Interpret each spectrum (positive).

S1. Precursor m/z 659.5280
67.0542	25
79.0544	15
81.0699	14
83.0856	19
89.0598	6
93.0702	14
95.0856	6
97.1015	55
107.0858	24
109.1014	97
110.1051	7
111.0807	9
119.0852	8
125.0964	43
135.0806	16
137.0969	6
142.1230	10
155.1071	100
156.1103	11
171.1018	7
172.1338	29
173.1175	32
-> Best ion formula, uncertain: C39H72NaO6+. It comes off at 44.7 min.
Assigned peaks: 67.0542 = C5H7+; 79.0544 = C6H7+; 81.0699 = C6H9+; 83.0856 = C6H11+; 93.0702 = C7H9+; 95.0856 = C7H11+; 97.1015 = C7H13+; 107.0858 = C8H11+; 109.1014 = C8H13+; 111.0807 = C7H11O+; 119.0852 = C9H11+; 125.0964 = C8H13O+; 135.0806 = C9H11O+; 137.0969 = C9H13O+; 155.1071 = C9H15O2+; 171.1018 = C9H15O3+; 173.1175 = C9H17O3+

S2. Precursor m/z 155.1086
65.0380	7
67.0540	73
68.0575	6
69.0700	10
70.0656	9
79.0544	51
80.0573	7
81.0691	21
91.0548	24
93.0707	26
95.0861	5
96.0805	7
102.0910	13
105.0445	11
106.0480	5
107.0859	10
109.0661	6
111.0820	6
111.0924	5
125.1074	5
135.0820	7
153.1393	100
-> C9H15O2+; most likely C9H14O2 as [M+H]+. No structure assigned. It comes off at 44.5 min.
Assigned peaks: 65.0380 = C5H5+ loss of C4H10O2; 67.0540 = C5H7+ loss of C4H8O2; 69.0700 = C5H9+ loss of C4H6O2; 79.0544 = C6H7+ loss of C3H8O2; 81.0691 = C6H9+ loss of C3H6O2; 91.0548 = C7H7+ loss of C2H8O2; 93.0707 = C7H9+ loss of C2H6O2; 95.0861 = C7H11+ loss of C2H4O2; 107.0859 = C8H11+ loss of CH4O2

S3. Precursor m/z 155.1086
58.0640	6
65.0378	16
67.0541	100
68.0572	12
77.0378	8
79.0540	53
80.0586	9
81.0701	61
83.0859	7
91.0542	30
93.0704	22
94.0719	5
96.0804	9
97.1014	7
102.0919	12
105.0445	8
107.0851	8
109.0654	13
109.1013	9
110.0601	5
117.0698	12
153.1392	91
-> C9H15O2+; most likely C9H14O2 as [M+H]+. No structure assigned. It comes off at 44.5 min.
Assigned peaks: 65.0378 = C5H5+ loss of C4H10O2; 67.0541 = C5H7+ loss of C4H8O2; 77.0378 = C6H5+ loss of C3H10O2; 79.0540 = C6H7+ loss of C3H8O2; 81.0701 = C6H9+ loss of C3H6O2; 83.0859 = C6H11+ loss of C3H4O2; 91.0542 = C7H7+ loss of C2H8O2; 93.0704 = C7H9+ loss of C2H6O2; 97.1014 = C7H13+ loss of C2H2O2; 107.0851 = C8H11+ loss of CH4O2; 109.0654 = C7H9O+ loss of C2H6O; 109.1013 = C8H13+ loss of CH2O2

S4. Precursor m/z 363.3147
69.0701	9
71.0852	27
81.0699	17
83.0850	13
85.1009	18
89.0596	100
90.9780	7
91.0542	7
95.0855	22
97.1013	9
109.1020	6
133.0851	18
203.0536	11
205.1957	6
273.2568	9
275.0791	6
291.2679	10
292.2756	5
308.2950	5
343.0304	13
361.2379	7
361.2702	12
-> [M+H]+ of C20H42O5; a weak lead is 3,6,9,12-Tetraoxatetracosan-1-ol, CCCCCCCCCCCCOCCOCCOCCOCCO or something close to it. Likely class: Organooxygen compounds. It comes off at 44.8 min.
Chance of each structure for C20H42O5 [M+H]+: 3,6,9,12-Tetraoxatetracosan-1-ol, CCCCCCCCCCCCOCCOCCOCCOCCO (22%); 2-[2-[2-[2-(5-methylundecoxy)ethoxy]ethoxy]ethoxy]ethanol, CCCCCCC(C)CCCCOCCOCCOCCOCCO (12%); 2-[2-[2-[2-(5-ethyldecoxy)ethoxy]ethoxy]ethoxy]ethanol, CCCCCC(CC)CCCCOCCOCCOCCOCCO (11%); not listed (55%)
Assigned peaks: 69.0701 = C5H9+; 71.0852 = C5H11+; 81.0699 = C6H9+; 83.0850 = C6H11+; 85.1009 = C6H13+; 91.0542 = C7H7+; 95.0855 = C7H11+; 97.1013 = C7H13+; 109.1020 = C8H13+; 291.2679 = C20H35O+ loss of H8O4

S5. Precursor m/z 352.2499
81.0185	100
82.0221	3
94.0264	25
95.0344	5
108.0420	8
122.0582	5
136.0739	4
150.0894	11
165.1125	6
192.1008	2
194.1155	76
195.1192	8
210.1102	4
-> C18H35NNaO4+; most likely C18H35NO4 as [M+Na]+. No structure assigned. It comes off at 44.6 min.
Chance of each structure for C18H35NO4 [M+Na]+: CCCCCCCCC1OOC(CCCCCCCC(N)=O)O1 (in silico) (19%); not listed (81%)
Assigned peaks: 81.0185 = CH5O4+; 94.0264 = C3H5NNaO+; 95.0344 = C2H7O4+; 108.0420 = C4H7NNaO+; 122.0582 = C5H9NNaO+; 136.0739 = C6H11NNaO+; 150.0894 = C7H13NNaO+; 165.1125 = C7H17O4+; 194.1155 = C9H17NNaO2+

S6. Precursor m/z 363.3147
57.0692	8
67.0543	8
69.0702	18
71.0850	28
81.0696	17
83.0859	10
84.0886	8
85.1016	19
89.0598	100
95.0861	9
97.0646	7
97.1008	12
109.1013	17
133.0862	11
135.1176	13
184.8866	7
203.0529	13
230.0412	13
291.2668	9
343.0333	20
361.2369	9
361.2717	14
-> Best ion formula, uncertain: C20H43O5+. It comes off at 44.8 min.
Chance of each structure for C20H42O5 [M+H]+: 3,6,9,12-Tetraoxatetracosan-1-ol, CCCCCCCCCCCCOCCOCCOCCOCCO (22%); 1-[2-[2-(2-hydroxyethoxy)ethoxy]ethoxy]tetradecan-2-ol, CCCCCCCCCCCCC(O)COCCOCCOCCO (5%); not listed (73%)
Assigned peaks: 57.0692 = C4H9+; 67.0543 = C5H7+; 69.0702 = C5H9+; 71.0850 = C5H11+; 81.0696 = C6H9+; 83.0859 = C6H11+; 85.1016 = C6H13+; 95.0861 = C7H11+; 97.0646 = C6H9O+; 97.1008 = C7H13+; 109.1013 = C8H13+; 135.1176 = C10H15+

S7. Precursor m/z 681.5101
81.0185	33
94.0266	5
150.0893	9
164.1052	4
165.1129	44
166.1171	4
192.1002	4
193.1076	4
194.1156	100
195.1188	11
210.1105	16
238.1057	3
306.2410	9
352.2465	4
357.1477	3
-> C36H70N2NaO8+; most likely C18H35NO4 as [2M+Na]+. No structure assigned. This ion alone may not settle the call. It comes off at 44.6 min.
Assigned peaks: 81.0185 = CH5O4+; 94.0266 = C3H5NNaO+; 150.0893 = C7H13NNaO+; 165.1129 = C7H17O4+; 193.1076 = C8H17O5+; 194.1156 = C9H17NNaO2+; 210.1105 = C9H17NNaO3+; 306.2410 = C17H33NNaO2+; 352.2465 = C18H35NNaO4+

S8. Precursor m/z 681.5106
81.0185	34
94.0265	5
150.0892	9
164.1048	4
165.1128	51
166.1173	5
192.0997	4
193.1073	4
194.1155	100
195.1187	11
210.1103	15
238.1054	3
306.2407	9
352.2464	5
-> Best ion formula, uncertain: C36H70N2NaO8+. This ion alone may not settle the call. It comes off at 44.6 min.
Assigned peaks: 81.0185 = CH5O4+; 94.0265 = C3H5NNaO+; 150.0892 = C7H13NNaO+; 165.1128 = C7H17O4+; 192.0997 = C9H15NNaO2+; 193.1073 = C8H17O5+; 194.1155 = C9H17NNaO2+; 210.1103 = C9H17NNaO3+; 306.2407 = C17H33NNaO2+; 352.2464 = C18H35NNaO4+

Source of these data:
Acquired on: maXis
Preparation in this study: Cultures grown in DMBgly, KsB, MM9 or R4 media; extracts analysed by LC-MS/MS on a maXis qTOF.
Sample: medium: MM9; run type: medium control
Dataset: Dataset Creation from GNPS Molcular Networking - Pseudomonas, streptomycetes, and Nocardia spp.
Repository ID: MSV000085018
